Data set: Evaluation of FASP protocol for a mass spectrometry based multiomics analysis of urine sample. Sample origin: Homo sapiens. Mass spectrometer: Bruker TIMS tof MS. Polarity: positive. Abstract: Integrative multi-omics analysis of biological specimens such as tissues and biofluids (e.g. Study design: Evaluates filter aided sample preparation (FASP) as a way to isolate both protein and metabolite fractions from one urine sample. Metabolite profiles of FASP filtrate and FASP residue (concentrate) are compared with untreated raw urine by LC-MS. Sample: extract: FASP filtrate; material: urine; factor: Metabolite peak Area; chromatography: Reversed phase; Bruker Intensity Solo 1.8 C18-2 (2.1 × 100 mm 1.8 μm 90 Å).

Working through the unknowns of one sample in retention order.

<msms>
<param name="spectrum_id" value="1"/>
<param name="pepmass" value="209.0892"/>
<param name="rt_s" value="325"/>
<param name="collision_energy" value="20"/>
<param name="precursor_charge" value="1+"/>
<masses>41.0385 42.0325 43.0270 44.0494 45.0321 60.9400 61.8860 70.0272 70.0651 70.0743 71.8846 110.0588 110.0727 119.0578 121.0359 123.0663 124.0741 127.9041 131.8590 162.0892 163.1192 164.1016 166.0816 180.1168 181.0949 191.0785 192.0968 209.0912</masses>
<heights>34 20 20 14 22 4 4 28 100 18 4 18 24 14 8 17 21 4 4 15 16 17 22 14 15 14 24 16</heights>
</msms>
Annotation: Best ion formula, uncertain: C10H13N2O3+. Another ion of the same compound would help confirm this. Estimated probability 0.64.

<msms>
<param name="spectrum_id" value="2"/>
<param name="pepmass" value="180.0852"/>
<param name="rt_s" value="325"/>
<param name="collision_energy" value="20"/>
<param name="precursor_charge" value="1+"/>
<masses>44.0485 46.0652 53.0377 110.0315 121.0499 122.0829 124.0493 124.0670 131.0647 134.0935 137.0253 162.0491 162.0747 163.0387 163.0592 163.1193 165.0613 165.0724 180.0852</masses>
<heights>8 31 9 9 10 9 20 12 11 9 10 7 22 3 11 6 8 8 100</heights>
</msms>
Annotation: Composition C7H10N5O+; not identified further. This scan alone may not settle the call.

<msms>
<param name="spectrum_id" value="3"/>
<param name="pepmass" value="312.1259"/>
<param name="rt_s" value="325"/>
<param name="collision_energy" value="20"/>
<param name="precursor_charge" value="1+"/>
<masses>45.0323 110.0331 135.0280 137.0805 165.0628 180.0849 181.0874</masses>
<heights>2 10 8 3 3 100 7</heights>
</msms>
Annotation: Likely N2,N2-Dimethylguanosine, CN(C)c1nc2c(ncn2C2OC(CO)C(O)C2O)c(=O)[nH]1 (C12H17N5O5, [M+H]+). Likely class: Purine nucleosides. Estimated probability 0.88.
Ranked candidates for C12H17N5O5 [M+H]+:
  88% N2,N2-Dimethylguanosine, CN(C)c1nc2c(ncn2C2OC(CO)C(O)C2O)c(=O)[nH]1
  12% none of these

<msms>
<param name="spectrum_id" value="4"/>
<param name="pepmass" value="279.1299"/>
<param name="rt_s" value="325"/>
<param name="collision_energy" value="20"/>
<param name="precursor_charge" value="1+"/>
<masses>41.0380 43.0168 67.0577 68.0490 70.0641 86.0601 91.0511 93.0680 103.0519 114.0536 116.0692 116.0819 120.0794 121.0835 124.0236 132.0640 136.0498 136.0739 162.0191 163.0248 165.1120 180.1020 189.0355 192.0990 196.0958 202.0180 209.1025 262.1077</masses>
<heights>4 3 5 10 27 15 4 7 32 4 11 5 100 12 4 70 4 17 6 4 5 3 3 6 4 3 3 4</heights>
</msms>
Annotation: [M+H]+ of C14H18N2O4; a weak lead is NC(Cc1ccccc1)C(=O)N1CC(O)CC1C(=O)O or something close to it. Likely class: Carboxylic acids and derivatives. Estimated probability 0.61.
Ranked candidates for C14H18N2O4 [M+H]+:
  61% NC(Cc1ccccc1)C(=O)N1CC(O)CC1C(=O)O
  39% none of these

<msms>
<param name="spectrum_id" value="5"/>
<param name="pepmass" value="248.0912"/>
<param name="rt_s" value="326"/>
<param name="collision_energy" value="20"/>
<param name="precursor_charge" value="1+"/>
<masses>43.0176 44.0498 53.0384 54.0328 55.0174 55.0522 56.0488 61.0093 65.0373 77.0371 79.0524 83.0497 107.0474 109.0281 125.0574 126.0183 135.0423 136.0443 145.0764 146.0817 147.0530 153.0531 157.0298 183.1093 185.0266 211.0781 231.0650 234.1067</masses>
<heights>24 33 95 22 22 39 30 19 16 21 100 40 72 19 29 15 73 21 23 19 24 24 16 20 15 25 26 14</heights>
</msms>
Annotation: Best ion formula, uncertain: C10H18NO4S+. Estimated probability 0.61.

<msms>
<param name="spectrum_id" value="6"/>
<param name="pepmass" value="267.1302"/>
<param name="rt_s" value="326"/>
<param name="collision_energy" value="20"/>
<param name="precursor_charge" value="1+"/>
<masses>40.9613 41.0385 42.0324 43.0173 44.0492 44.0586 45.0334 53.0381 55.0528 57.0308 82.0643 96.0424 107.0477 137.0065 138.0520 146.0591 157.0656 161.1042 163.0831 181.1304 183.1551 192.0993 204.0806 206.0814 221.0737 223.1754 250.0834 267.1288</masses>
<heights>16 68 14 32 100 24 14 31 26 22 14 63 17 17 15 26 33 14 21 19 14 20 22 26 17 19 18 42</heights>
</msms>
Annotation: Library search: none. Candidate ion formulas, none certain: C13H19N2O4+ 0.16. Losses from the precursor: C2H5NO2 to 192.0993, C3H2O3 to 181.1304. Low-mass fragments fit 44.0492 C2H6N+, 43.0173 C2H3O+, 41.0385 C3H5+.

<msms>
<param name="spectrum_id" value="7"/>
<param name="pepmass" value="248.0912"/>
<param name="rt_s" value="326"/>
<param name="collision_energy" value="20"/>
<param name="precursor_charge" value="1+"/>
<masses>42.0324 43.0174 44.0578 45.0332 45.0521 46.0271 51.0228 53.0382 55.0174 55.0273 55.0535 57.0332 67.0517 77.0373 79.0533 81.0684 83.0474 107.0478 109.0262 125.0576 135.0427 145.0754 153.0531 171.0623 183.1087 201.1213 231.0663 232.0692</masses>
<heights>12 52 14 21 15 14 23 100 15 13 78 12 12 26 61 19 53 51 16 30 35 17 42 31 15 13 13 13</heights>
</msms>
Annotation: Best ion formula, uncertain: C10H18NO4S+. Estimated probability 0.61.

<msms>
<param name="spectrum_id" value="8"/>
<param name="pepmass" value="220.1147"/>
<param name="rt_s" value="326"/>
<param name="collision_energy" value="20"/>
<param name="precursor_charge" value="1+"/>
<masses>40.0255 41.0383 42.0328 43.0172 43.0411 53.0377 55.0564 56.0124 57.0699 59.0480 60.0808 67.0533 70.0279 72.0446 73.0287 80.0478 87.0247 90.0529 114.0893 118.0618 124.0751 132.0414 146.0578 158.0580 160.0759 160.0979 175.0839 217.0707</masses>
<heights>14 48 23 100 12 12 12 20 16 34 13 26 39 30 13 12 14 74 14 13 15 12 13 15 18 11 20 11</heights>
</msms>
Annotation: [M+H]+ of C9H17NO5; best candidate, uncertain: pantothenic acid, CC(C)(CO)C(O)C(=O)NCCC(=O)O. Estimated probability 0.61.
Ranked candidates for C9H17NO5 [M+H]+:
  61% pantothenic acid, CC(C)(CO)C(O)C(=O)NCCC(=O)O
  39% none of these

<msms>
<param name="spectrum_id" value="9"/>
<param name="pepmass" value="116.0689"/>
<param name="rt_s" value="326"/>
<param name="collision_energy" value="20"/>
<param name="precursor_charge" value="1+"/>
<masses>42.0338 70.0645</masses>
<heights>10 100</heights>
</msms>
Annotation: Ion C5H10NO2+, likely [M+H]+ of C5H9NO2; structure open. Likely class: Carboxylic acids and derivatives. Estimated probability 0.77.
Ranked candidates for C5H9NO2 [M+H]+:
  8% Proline, O=C(O)C1CCCN1
  3% Allylglycine, C=CCC(N)C(=O)O
  89% none of these

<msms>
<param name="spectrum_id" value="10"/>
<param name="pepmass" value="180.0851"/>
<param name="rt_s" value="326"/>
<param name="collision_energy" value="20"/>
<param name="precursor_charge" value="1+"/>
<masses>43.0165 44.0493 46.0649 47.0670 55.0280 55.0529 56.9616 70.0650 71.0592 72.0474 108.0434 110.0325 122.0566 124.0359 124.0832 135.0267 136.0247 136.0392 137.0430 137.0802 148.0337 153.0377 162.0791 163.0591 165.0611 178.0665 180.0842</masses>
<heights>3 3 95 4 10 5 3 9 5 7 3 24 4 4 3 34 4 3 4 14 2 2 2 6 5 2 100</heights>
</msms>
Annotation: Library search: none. Candidate ion formulas, none certain: C10H14NS+ 0.11. Losses from the precursor: HNCO to 137.0802, C2H7N to 135.0267. Low-mass fragments fit 110.0325 C4H4N3O+, 55.0280 C2H3N2+, 46.0649 C2H8N+.

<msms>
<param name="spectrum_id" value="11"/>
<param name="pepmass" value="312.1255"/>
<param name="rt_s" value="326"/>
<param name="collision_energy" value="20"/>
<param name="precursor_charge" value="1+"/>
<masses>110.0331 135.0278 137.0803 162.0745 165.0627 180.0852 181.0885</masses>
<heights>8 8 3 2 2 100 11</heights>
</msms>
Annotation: Likely N2,N2-Dimethylguanosine, CN(C)c1nc2c(ncn2C2OC(CO)C(O)C2O)c(=O)[nH]1 (C12H17N5O5, [M+H]+). Likely class: Purine nucleosides. Estimated probability 0.88.
Ranked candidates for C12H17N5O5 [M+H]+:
  88% N2,N2-Dimethylguanosine, CN(C)c1nc2c(ncn2C2OC(CO)C(O)C2O)c(=O)[nH]1
  12% none of these

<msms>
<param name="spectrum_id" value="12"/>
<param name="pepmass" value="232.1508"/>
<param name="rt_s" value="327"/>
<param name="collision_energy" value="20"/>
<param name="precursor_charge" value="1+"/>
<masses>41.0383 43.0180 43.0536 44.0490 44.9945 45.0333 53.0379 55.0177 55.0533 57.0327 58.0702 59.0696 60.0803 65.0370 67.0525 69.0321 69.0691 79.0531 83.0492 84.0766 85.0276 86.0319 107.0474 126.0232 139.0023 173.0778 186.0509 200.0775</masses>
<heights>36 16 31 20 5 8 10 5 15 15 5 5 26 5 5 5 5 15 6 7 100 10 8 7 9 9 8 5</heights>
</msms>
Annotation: Best ion formula, uncertain: C11H22NO4+. Estimated probability 0.69.

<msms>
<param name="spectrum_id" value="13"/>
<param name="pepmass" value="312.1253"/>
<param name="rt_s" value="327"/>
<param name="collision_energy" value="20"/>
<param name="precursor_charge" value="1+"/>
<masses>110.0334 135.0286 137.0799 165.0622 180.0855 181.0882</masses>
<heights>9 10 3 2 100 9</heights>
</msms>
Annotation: Likely N2,N2-Dimethylguanosine, CN(C)c1nc2c(ncn2C2OC(CO)C(O)C2O)c(=O)[nH]1 (C12H17N5O5, [M+H]+). Likely class: Purine nucleosides. Estimated probability 0.88.
Ranked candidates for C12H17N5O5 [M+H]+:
  88% N2,N2-Dimethylguanosine, CN(C)c1nc2c(ncn2C2OC(CO)C(O)C2O)c(=O)[nH]1
  12% none of these

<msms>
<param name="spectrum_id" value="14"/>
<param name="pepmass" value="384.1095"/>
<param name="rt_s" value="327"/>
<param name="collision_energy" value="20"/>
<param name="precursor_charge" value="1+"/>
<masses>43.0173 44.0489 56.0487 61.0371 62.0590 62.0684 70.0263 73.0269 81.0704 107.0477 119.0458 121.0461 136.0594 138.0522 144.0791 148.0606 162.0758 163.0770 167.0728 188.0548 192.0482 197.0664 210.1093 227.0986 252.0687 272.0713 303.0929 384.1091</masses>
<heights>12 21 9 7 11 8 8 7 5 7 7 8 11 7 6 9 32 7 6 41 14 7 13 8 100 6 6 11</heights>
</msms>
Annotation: [M+H]+ of C14H17N5O8; probably S-N6-succinyladenosine, O=C(O)CC(Nc1ncnc2c1ncn2C1OC(CO)C(O)C1O)C(=O)O or a near isomer. Likely class: Purine nucleosides. Estimated probability 0.75.
Ranked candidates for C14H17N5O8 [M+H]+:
  43% S-N6-succinyladenosine, O=C(O)CC(Nc1ncnc2c1ncn2C1OC(CO)C(O)C1O)C(=O)O
  57% none of these

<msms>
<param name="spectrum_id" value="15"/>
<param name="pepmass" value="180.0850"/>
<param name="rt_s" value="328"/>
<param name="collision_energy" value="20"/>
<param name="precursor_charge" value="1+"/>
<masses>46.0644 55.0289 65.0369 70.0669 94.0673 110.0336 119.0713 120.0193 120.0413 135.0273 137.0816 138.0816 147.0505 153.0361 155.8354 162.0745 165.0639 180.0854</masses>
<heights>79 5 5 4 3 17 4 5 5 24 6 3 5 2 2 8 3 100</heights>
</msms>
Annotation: Composition C7H10N5O+; not identified further.

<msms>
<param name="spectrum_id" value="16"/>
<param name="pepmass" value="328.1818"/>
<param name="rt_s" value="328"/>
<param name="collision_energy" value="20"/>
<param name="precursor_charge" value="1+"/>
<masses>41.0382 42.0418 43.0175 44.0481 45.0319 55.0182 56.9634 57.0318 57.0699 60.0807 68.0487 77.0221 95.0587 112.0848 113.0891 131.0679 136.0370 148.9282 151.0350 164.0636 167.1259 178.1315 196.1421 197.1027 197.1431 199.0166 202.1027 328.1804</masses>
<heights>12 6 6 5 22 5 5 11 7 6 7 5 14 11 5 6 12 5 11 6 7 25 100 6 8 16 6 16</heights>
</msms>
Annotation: Ion C15H26N3O5+, likely [M+H]+ of C15H25N3O5; structure open. This scan alone may not settle the call. Estimated probability 0.74.

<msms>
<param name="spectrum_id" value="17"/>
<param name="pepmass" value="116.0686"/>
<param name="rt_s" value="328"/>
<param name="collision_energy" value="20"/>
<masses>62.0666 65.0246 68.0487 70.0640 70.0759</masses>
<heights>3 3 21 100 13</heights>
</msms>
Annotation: Best ion formula, uncertain: C5H10NO2+. May be an in-source fragment. Estimated probability 0.60.

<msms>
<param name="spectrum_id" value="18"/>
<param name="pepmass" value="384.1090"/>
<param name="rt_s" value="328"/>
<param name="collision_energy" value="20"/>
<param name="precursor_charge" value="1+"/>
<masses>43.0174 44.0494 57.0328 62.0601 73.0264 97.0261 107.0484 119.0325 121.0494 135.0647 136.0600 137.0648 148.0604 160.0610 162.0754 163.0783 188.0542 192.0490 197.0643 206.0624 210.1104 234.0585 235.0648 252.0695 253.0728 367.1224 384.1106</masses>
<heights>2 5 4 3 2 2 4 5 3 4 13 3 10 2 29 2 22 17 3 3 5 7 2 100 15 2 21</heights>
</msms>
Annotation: [M+H]+ of C14H17N5O8; probably S-N6-succinyladenosine, O=C(O)CC(Nc1ncnc2c1ncn2C1OC(CO)C(O)C1O)C(=O)O or a near isomer. This scan alone may not settle the call. Estimated probability 0.70.
Ranked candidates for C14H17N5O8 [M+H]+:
  27% S-N6-succinyladenosine, O=C(O)CC(Nc1ncnc2c1ncn2C1OC(CO)C(O)C1O)C(=O)O
  73% none of these

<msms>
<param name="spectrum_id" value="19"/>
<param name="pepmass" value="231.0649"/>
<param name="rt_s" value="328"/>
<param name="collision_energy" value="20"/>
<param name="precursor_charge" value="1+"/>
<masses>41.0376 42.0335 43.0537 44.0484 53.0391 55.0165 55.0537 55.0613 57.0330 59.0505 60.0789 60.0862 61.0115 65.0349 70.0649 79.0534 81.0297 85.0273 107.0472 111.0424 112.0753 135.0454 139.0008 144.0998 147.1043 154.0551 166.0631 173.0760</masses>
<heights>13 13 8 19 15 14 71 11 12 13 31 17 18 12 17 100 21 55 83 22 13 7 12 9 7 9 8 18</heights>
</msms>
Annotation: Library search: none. No confident formula. Low-mass fragments fit 60.0789 C3H10N+, 55.0537 C4H7+, 44.0484 C2H6N+.
